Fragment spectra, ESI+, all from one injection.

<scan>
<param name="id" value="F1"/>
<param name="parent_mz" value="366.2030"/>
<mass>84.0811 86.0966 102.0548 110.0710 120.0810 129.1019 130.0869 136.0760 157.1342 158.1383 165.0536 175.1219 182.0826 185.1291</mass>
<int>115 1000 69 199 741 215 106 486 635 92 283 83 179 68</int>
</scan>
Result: [M+H]+ of C18H27N3O5; a weak lead is Ala-Leu-Tyr, CC(C)CC(NC(=O)C(C)N)C(=O)NC(Cc1ccc(O)cc1)C(=O)O or something close to it. RT 212 s.
Peaks:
- 84.0811: C5H10N+
- 86.0966: C5H12N+
- 102.0548: C4H8NO2+
- 110.0710: C5H8N3+
- 130.0869: C6H12NO2+
- 136.0760: C8H10NO+
- 157.1342: C8H17N2O+
- 165.0536: C7H7N3O2+•
- 185.1291: C9H17N2O2+
Structure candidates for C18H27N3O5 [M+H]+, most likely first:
- Ala-Leu-Tyr, CC(C)CC(NC(=O)C(C)N)C(=O)NC(Cc1ccc(O)cc1)C(=O)O, p=0.06
- Leu-Ala-Tyr, CC(C)CC(N)C(=O)NC(C)C(=O)NC(Cc1ccc(O)cc1)C(=O)O, p=0.06
- Ile-Ala-Tyr, CCC(C)C(N)C(=O)NC(C)C(=O)NC(Cc1ccc(O)cc1)C(=O)O, p=0.05
- Ala-Ile-Tyr, CCC(C)C(NC(=O)C(C)N)C(=O)NC(Cc1ccc(O)cc1)C(=O)O, p=0.04
- not listed, p=0.79

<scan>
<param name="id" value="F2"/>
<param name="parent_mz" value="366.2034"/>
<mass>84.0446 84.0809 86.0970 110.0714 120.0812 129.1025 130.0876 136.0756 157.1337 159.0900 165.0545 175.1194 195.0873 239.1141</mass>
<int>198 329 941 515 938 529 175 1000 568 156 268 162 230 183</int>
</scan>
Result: [M+H]+ of C18H27N3O5; a weak lead is Ala-Leu-Tyr, CC(C)CC(NC(=O)C(C)N)C(=O)NC(Cc1ccc(O)cc1)C(=O)O or something close to it. RT 213 s.
Peaks:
- 84.0446: C4H6NO+
- 84.0809: C5H10N+
- 86.0970: C5H12N+
- 110.0714: C5H8N3+
- 136.0756: C8H10NO+
- 157.1337: C8H17N2O+
- 165.0545: C9H9O3+
Structure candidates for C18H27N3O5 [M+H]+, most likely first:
- Ala-Leu-Tyr, CC(C)CC(NC(=O)C(C)N)C(=O)NC(Cc1ccc(O)cc1)C(=O)O, p=0.06
- Leu-Ala-Tyr, CC(C)CC(N)C(=O)NC(C)C(=O)NC(Cc1ccc(O)cc1)C(=O)O, p=0.06
- Ile-Ala-Tyr, CCC(C)C(N)C(=O)NC(C)C(=O)NC(Cc1ccc(O)cc1)C(=O)O, p=0.05
- Ala-Ile-Tyr, CCC(C)C(NC(=O)C(C)N)C(=O)NC(Cc1ccc(O)cc1)C(=O)O, p=0.04
- not listed, p=0.79

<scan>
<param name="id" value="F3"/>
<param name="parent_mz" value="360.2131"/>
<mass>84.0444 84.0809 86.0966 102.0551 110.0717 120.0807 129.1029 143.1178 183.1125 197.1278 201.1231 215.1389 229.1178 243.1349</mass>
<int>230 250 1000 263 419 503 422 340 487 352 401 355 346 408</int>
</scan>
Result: C16H30N3O6+; most likely C16H29N3O6 as [M+H]+. No structure assigned. RT 213 s.
Peaks:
- 84.0444: C4H6NO+
- 84.0809: C5H10N+
- 86.0966: C5H12N+
- 102.0551: C4H8NO2+
- 110.0717: C5H8N3+
- 143.1178: C7H15N2O+
- 183.1125: C9H15N2O2+
- 197.1278: C10H17N2O2+
- 201.1231: C9H17N2O3+
- 215.1389: C10H19N2O3+
- 229.1178: C10H17N2O4+
- 243.1349: C11H19N2O4+
Structure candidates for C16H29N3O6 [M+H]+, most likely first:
- Ile-Glu-Val, CCC(C)C(N)C(=O)NC(CCC(=O)O)C(=O)NC(C(=O)O)C(C)C, p=0.15
- Leu-Glu-Val, CC(C)CC(N)C(=O)NC(CCC(=O)O)C(=O)NC(C(=O)O)C(C)C, p=0.13
- Val-Glu-Ile, CCC(C)C(NC(=O)C(CCC(=O)O)NC(=O)C(N)C(C)C)C(=O)O, p=0.08
- Glu-Ile-Val, CCC(C)C(NC(=O)C(N)CCC(=O)O)C(=O)NC(C(=O)O)C(C)C, p=0.07
- not listed, p=0.57

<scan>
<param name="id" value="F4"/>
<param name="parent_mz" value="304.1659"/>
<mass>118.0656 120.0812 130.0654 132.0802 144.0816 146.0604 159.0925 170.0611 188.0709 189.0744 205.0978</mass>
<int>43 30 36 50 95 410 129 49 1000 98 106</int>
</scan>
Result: [M+H]+ of C16H21N3O3; a weak lead is Val-trp, CC(C)C(N)C(=O)NC(Cc1c[nH]c2ccccc12)C(=O)O or something close to it. RT 215 s.
Peaks:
- 118.0656: C8H8N+
- 132.0802: C9H10N+
- 144.0816: C10H10N+
- 146.0604: C9H8NO+
- 159.0925: C10H11N2+
- 170.0611: C11H8NO+
- 188.0709: C11H10NO2+
- 205.0978: C11H13N2O2+ (C5H9NO lost)
Structure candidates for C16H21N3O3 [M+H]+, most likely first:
- Val-trp, CC(C)C(N)C(=O)NC(Cc1c[nH]c2ccccc12)C(=O)O, p=0.63
- 2-(2-aminopentanoylamino)-3-(1H-indol-3-yl)propanoic acid, CCCC(N)C(=O)NC(Cc1c[nH]c2ccccc12)C(=O)O, p=0.07
- tryptophylvaline, CC(C)C(NC(=O)C(N)Cc1c[nH]c2ccccc12)C(=O)O, p=0.04
- not listed, p=0.26

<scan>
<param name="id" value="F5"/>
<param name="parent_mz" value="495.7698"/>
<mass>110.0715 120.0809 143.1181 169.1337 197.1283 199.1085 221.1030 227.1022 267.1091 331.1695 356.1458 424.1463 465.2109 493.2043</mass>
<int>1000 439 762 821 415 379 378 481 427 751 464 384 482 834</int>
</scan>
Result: Unknown. RT 217 s.

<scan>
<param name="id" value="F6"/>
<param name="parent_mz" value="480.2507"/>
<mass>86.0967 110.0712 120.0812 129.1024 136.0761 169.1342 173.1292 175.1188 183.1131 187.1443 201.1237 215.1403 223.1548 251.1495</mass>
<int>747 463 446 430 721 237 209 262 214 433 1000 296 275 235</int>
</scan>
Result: Low-mass fragments fit 169.1342 C9H17N2O+, 136.0761 C8H10NO+, 110.0712 C5H8N3+, 86.0967 C5H12N+. RT 218 s.

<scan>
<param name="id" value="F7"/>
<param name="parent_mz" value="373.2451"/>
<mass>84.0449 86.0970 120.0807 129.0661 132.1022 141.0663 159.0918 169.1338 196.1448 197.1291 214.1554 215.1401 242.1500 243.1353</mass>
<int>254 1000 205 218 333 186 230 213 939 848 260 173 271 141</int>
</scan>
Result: [M+H]+ of C17H32N4O5; a weak lead is Gln-Leu-Ile, CCC(C)C(NC(=O)C(CC(C)C)NC(=O)C(N)CCC(N)=O)C(=O)O or something close to it. RT 226 s.
Peaks:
- 84.0449: C4H6NO+
- 86.0970: C5H12N+
- 129.0661: C5H9N2O2+
- 132.1022: C6H14NO2+
- 141.0663: C6H9N2O2+
- 159.0918: C10H11N2+
- 169.1338: C9H17N2O+
- 196.1448: C10H18N3O+
- 197.1291: C10H17N2O2+
- 214.1554: C10H20N3O2+
- 215.1401: C10H19N2O3+
- 242.1500: C11H20N3O3+
- 243.1353: C11H19N2O4+
Structure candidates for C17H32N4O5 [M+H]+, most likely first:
- Gln-Ile-Leu, CCC(C)C(NC(=O)C(N)CCC(N)=O)C(=O)NC(CC(C)C)C(=O)O, p=0.13
- Gln-Leu-Leu, CC(C)CC(NC(=O)C(CC(C)C)NC(=O)C(N)CCC(N)=O)C(=O)O, p=0.12
- Gln-Leu-Ile, CCC(C)C(NC(=O)C(CC(C)C)NC(=O)C(N)CCC(N)=O)C(=O)O, p=0.08
- Gln-Ile-Ile, CCC(C)C(NC(=O)C(NC(=O)C(N)CCC(N)=O)C(C)CC)C(=O)O, p=0.06
- not listed, p=0.61

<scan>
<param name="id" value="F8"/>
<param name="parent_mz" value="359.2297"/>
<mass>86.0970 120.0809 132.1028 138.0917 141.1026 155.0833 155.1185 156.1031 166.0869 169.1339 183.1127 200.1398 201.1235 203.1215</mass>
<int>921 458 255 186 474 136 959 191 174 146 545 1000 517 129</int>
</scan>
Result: [M+H]+ of C16H30N4O5; a weak lead is Asn-Ile-Leu, CCC(C)C(NC(=O)C(N)CC(N)=O)C(=O)NC(CC(C)C)C(=O)O or something close to it. Class: Polypeptides. RT 228 s.
Peaks:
- 86.0970: C5H12N+
- 132.1028: C6H14NO2+
- 138.0917: C8H12NO+
- 141.1026: C7H13N2O+
- 155.1185: C8H15N2O+
- 156.1031: C8H14NO2+
- 166.0869: C9H12NO2+
- 169.1339: C9H17N2O+
- 183.1127: C9H15N2O2+
- 200.1398: C9H18N3O2+
- 201.1235: C9H17N2O3+

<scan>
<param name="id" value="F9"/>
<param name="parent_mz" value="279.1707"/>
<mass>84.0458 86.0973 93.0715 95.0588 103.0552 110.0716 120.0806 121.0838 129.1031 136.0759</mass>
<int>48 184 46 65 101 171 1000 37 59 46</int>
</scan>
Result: [M+H]+ of C15H22N2O3; a weak lead is 2-[[(2S)-2-amino-3-phenylpropanoyl]amino]hexanoic acid, CCCCC(NC(=O)C(N)Cc1ccccc1)C(=O)O or something close to it. Class: Carboxylic acids and derivatives. RT 233 s.
Peaks:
- 86.0973: C5H12N+
- 103.0552: C8H7+
- 136.0759: C8H10NO+

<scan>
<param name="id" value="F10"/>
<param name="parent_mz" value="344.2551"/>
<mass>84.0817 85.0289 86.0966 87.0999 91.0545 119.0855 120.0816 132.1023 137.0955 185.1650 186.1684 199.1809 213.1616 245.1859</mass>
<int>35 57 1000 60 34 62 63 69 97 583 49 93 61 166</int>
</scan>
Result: [M+H]+ of C17H33N3O4; a weak lead is Val-Leu-Ile, CCC(C)C(NC(=O)C(CC(C)C)NC(=O)C(N)C(C)C)C(=O)O or something close to it. Class: Polypeptides. RT 237 s.
Peaks:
- 85.0289: C4H5O2+
- 86.0966: C5H12N+
- 119.0855: C9H11+
- 132.1023: C6H14NO2+
- 137.0955: C9H13O+
- 185.1650: C10H21N2O+
- 199.1809: C11H23N2O+
- 245.1859: C12H25N2O3+ (C5H9NO lost)

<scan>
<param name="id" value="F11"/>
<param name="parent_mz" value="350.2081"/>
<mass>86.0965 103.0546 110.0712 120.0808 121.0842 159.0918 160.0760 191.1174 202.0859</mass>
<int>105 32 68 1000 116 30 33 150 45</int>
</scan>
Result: [M+H]+ of C18H27N3O4; a weak lead is Ala-Phe-Ile, CCC(C)C(NC(=O)C(Cc1ccccc1)NC(=O)C(C)N)C(=O)O or something close to it. RT 238 s.
Peaks:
- 86.0965: C5H12N+
- 110.0712: C5H8N3+
- 191.1174: C11H15N2O+
- 202.0859: C12H12NO2+
Structure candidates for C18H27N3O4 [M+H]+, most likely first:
- Ala-Phe-Leu, CC(C)CC(NC(=O)C(Cc1ccccc1)NC(=O)C(C)N)C(=O)O, p=0.16
- Ala-Phe-Ile, CCC(C)C(NC(=O)C(Cc1ccccc1)NC(=O)C(C)N)C(=O)O, p=0.12
- not listed, p=0.72

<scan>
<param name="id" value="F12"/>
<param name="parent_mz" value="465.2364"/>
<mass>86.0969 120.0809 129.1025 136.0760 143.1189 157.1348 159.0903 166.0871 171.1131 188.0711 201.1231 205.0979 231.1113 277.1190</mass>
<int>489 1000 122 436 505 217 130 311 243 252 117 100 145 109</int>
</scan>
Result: C22H33N4O7+; most likely C22H32N4O7 as [M+H]+. No structure assigned. RT 241 s.
Peaks:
- 86.0969: C5H12N+
- 136.0760: C8H10NO+
- 143.1189: C7H15N2O+
- 166.0871: C9H12NO2+
- 171.1131: C8H15N2O2+
- 188.0711: C11H10NO2+
- 201.1231: C9H17N2O3+
- 205.0979: C11H13N2O2+
- 277.1190: C14H17N2O4+
Structure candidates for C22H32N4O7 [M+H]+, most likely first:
- CC(C)CC(NC(=O)CN)C(=O)NC(Cc1ccccc1)C(=O)NC(CCC(=O)O)C(=O)O (in silico), p=0.07
- CC(C)CC(NC(=O)CN)C(=O)NC(CCC(=O)O)C(=O)NC(Cc1ccccc1)C(=O)O (in silico), p=0.04
- not listed, p=0.89

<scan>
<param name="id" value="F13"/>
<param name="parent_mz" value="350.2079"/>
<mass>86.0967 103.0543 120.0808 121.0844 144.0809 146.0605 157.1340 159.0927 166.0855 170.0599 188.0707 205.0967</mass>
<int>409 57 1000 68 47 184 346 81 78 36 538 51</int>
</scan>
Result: [M+H]+ of C18H27N3O4; a weak lead is Ala-Phe-Leu, CC(C)CC(NC(=O)C(Cc1ccccc1)NC(=O)C(C)N)C(=O)O or something close to it. RT 242 s.
Peaks:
- 86.0967: C5H12N+
- 103.0543: C8H7+
- 144.0809: C10H10N+
- 146.0605: C9H8NO+
- 157.1340: C8H17N2O+
- 159.0927: C10H11N2+
- 166.0855: C9H12NO2+
- 188.0707: C11H10NO2+
- 205.0967: C11H13N2O2+

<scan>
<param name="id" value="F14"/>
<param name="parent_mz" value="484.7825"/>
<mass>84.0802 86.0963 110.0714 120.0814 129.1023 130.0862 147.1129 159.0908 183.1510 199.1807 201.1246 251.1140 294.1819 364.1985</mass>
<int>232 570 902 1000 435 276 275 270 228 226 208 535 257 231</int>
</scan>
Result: Low-mass fragments fit 147.1129 C6H15N2O2+, 110.0714 C5H8N3+, 86.0963 C5H12N+, 84.0802 C5H10N+. RT 244 s.

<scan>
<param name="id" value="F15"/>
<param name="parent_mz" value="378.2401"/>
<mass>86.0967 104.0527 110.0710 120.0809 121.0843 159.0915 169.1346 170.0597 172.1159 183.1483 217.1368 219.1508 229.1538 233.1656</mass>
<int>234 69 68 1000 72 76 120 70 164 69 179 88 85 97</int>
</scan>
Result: [M+H]+ of C20H31N3O4; a weak lead is Phe-Leu-Val, CC(C)CC(NC(=O)C(N)Cc1ccccc1)C(=O)NC(C(=O)O)C(C)C or something close to it. RT 244 s.
Peaks:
- 86.0967: C5H12N+
- 110.0710: C5H8N3+
- 159.0915: C10H11N2+
- 169.1346: C9H17N2O+
- 170.0597: C11H8NO+
- 229.1538: C11H21N2O3+
- 233.1656: C14H21N2O+

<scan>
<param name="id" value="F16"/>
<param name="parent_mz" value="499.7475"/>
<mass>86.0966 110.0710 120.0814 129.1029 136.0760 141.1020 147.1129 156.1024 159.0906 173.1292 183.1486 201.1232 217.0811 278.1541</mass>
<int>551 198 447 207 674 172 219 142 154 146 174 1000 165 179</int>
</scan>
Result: Low-mass fragments fit 156.1024 C8H14NO2+, 147.1129 C6H15N2O2+, 136.0760 C8H10NO+, 110.0710 C5H8N3+, 86.0966 C5H12N+. RT 246 s.

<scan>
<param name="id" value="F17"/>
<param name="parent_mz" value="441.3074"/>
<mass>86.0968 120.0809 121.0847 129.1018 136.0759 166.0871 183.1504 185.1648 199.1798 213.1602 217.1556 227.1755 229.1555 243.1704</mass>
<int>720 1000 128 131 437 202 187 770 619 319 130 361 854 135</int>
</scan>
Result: Tentative composition C22H41N4O5+. RT 246 s.
Peaks:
- 86.0968: C5H12N+
- 136.0759: C8H10NO+
- 166.0871: C9H12NO2+
- 183.1504: C10H19N2O+
- 185.1648: C10H21N2O+
- 199.1798: C11H23N2O+
- 213.1602: C11H21N2O2+
- 217.1556: C10H21N2O3+
- 227.1755: C12H23N2O2+
- 229.1555: C11H21N2O3+
- 243.1704: C12H23N2O3+

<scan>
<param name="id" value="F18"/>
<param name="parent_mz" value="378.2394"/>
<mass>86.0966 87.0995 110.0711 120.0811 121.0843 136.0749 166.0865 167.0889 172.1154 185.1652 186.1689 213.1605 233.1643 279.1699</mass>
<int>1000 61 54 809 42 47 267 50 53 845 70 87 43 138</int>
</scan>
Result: [M+H]+ of C20H31N3O4; a weak lead is Val-Ile-Phe, CCC(C)C(NC(=O)C(N)C(C)C)C(=O)NC(Cc1ccccc1)C(=O)O or something close to it. Class: Polypeptides. RT 247 s.
Peaks:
- 86.0966: C5H12N+
- 110.0711: C5H8N3+
- 166.0865: C9H12NO2+
- 185.1652: C10H21N2O+
- 213.1605: C11H21N2O2+
- 233.1643: C14H21N2O+
- 279.1699: C15H23N2O3+ (C5H9NO lost)
Structure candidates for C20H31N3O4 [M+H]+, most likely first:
- Val-Leu-Phe, CC(C)CC(NC(=O)C(N)C(C)C)C(=O)NC(Cc1ccccc1)C(=O)O, p=0.19
- Val-Ile-Phe, CCC(C)C(NC(=O)C(N)C(C)C)C(=O)NC(Cc1ccccc1)C(=O)O, p=0.08
- not listed, p=0.73

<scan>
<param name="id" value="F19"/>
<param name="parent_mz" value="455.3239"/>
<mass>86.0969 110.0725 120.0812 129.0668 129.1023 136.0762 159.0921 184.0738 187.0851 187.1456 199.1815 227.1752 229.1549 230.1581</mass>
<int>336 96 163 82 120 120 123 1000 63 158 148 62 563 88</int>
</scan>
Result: Low-mass fragments fit 159.0921 C10H11N2+, 136.0762 C8H10NO+, 86.0969 C5H12N+. RT 251 s.

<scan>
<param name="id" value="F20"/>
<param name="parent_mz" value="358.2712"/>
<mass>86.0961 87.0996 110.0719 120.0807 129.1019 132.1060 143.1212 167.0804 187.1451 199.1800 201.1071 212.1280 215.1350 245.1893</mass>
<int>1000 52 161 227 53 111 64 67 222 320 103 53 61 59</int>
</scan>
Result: [M+H]+ of C18H35N3O4; a weak lead is Leu-Leu-Ile, CCC(C)C(NC(=O)C(CC(C)C)NC(=O)C(N)CC(C)C)C(=O)O or something close to it. RT 253 s.
Peaks:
- 86.0961: C5H12N+
- 110.0719: C5H8N3+
- 187.1451: C9H19N2O2+
- 199.1800: C11H23N2O+
- 212.1280: C11H18NO3+
- 245.1893: C17H25O+
Structure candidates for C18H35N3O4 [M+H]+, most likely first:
- Leu-leu-leu, CC(C)CC(N)C(=O)NC(CC(C)C)C(=O)NC(CC(C)C)C(=O)O, p=0.13
- Leu-Leu-Ile, CCC(C)C(NC(=O)C(CC(C)C)NC(=O)C(N)CC(C)C)C(=O)O, p=0.04
- Ile-Ile-Ile, CCC(C)C(N)C(=O)NC(C(=O)NC(C(=O)O)C(C)CC)C(C)CC, p=0.03
- not listed, p=0.80

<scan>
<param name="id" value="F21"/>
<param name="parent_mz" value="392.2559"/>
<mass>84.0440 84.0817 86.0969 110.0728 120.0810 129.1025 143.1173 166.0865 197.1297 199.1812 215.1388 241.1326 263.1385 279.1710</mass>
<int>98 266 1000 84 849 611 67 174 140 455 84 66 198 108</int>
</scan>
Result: C21H34N3O4+; most likely C21H33N3O4 as [M+H]+. No structure assigned. RT 255 s.
Peaks:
- 84.0440: C4H6NO+
- 84.0817: C5H10N+
- 86.0969: C5H12N+
- 143.1173: C7H15N2O+
- 166.0865: C9H12NO2+
- 197.1297: C10H17N2O2+
- 199.1812: C11H23N2O+
- 215.1388: C10H19N2O3+
- 263.1385: C14H19N2O3+
- 279.1710: C15H23N2O3+
Structure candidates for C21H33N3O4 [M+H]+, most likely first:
- Leu-Leu-Phe, CC(C)CC(N)C(=O)NC(CC(C)C)C(=O)NC(Cc1ccccc1)C(=O)O, p=0.08
- Leu-Phe-Leu, CC(C)CC(N)C(=O)NC(Cc1ccccc1)C(=O)NC(CC(C)C)C(=O)O, p=0.03
- not listed, p=0.89

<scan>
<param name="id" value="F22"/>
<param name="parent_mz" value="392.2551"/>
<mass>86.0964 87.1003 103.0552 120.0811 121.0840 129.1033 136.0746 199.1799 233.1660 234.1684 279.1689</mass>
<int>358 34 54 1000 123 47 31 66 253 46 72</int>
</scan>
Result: [M+H]+ of C21H33N3O4; a weak lead is Phe-Leu-Ile, CCC(C)C(NC(=O)C(CC(C)C)NC(=O)C(N)Cc1ccccc1)C(=O)O or something close to it. RT 258 s.
Peaks:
- 86.0964: C5H12N+
- 103.0552: C8H7+
- 199.1799: C11H23N2O+
- 233.1660: C14H21N2O+

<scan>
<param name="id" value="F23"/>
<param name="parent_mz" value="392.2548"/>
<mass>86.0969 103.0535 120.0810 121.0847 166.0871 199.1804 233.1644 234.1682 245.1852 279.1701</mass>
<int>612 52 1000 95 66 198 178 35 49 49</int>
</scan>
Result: [M+H]+ of C21H33N3O4; a weak lead is Phe-Leu-Ile, CCC(C)C(NC(=O)C(CC(C)C)NC(=O)C(N)Cc1ccccc1)C(=O)O or something close to it. Class: Polypeptides. RT 259 s.
Peaks:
- 86.0969: C5H12N+
- 103.0535: C8H7+
- 166.0871: C9H12NO2+
- 199.1804: C11H23N2O+
- 233.1644: C14H21N2O+
- 245.1852: C12H25N2O3+
- 279.1701: C15H23N2O3+

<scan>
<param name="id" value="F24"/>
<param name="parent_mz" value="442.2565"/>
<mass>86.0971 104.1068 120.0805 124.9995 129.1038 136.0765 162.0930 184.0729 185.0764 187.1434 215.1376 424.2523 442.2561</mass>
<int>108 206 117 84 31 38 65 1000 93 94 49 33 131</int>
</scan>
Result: A weak lead: LPC 11:0;O, C19H40NO8P, [M+H]+. RT 261 s.
Peaks:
- 86.0971: C5H12N+
- 104.1068: C5H14NO+
- 124.9995: C2H6O4P+
- 184.0729: C5H15NO4P+
- 442.2561: C19H41NO8P+ (precursor)

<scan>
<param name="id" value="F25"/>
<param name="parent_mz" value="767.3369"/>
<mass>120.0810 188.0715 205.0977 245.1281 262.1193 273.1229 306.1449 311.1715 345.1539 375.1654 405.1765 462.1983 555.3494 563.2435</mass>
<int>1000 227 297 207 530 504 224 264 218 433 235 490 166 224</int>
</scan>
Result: Unassigned. RT 262 s.

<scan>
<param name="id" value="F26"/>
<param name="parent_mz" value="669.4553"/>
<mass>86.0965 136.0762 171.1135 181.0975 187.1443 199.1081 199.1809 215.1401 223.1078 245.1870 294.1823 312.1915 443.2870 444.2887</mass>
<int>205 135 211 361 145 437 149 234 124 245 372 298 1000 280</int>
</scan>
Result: C33H61N6O8+; most likely C33H60N6O8 as [M+H]+. No structure assigned. RT 264 s.
Peaks:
- 86.0965: C5H12N+
- 136.0762: C8H10NO+
- 171.1135: C8H15N2O2+
- 181.0975: C9H13N2O2+
- 187.1443: C9H19N2O2+
- 199.1081: C9H15N2O3+
- 199.1809: C11H23N2O+
- 215.1401: C10H19N2O3+
- 223.1078: C11H15N2O3+
- 245.1870: C12H25N2O3+
- 294.1823: C15H24N3O3+
- 312.1915: C15H26N3O4+
- 443.2870: C21H39N4O6+

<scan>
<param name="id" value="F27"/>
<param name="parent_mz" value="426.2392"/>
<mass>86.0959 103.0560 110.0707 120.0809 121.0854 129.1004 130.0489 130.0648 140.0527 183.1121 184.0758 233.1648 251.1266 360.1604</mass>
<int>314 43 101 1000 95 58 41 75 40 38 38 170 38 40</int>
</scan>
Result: [M+H]+ of C24H31N3O4; a weak lead is Leu-Phe-Phe, CC(C)CC(N)C(=O)NC(Cc1ccccc1)C(=O)NC(Cc1ccccc1)C(=O)O or something close to it. Class: Polypeptides. RT 266 s.
Peaks:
- 86.0959: C5H12N+
- 110.0707: C5H8N3+
- 130.0648: C9H8N+
- 233.1648: C14H21N2O+
Structure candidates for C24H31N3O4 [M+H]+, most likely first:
- Phe-Leu-Phe, CC(C)CC(NC(=O)C(N)Cc1ccccc1)C(=O)NC(Cc1ccccc1)C(=O)O, p=0.25
- Leu-Phe-Phe, CC(C)CC(N)C(=O)NC(Cc1ccccc1)C(=O)NC(Cc1ccccc1)C(=O)O, p=0.14
- Phe-Phe-Leu, CC(C)CC(NC(=O)C(Cc1ccccc1)NC(=O)C(N)Cc1ccccc1)C(=O)O, p=0.04
- Phe-Ile-Phe, CCC(C)C(NC(=O)C(N)Cc1ccccc1)C(=O)NC(Cc1ccccc1)C(=O)O, p=0.03
- not listed, p=0.54

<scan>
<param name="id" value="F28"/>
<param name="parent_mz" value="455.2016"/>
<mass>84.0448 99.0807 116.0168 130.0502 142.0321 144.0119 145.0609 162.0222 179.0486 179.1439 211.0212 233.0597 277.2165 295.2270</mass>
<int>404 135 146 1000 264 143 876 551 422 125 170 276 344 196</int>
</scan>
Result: Low-mass fragments fit 145.0609 C5H9N2O3+, 130.0502 C5H8NO3+, 99.0807 C6H11O+, 84.0448 C4H6NO+. RT 270 s.

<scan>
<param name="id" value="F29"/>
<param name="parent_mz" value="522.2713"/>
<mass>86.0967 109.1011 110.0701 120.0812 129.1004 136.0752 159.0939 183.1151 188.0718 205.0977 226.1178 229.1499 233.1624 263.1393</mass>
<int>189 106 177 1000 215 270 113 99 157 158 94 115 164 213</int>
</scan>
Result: Tentative composition C28H36N5O5+. RT 273 s.
Peaks:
- 86.0967: C5H12N+
- 109.1011: C8H13+
- 136.0752: C8H10NO+
- 188.0718: C11H10NO2+
- 205.0977: C11H13N2O2+
- 226.1178: C10H16N3O3+
- 263.1393: C14H19N2O3+

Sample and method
Sample origin: Kyphosus
Acquired on: maXis
Study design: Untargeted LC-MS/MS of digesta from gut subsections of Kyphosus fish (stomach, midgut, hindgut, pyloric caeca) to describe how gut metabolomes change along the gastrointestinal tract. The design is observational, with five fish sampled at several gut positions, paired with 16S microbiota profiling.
Extract: 50% MeOH/H2O
Material: gut digesta
Gut section: midgut 1
Method: polar C18, ESI positive, DDA, maXis HD
Project: Fishgut Samples from Kona June 2019
Accession: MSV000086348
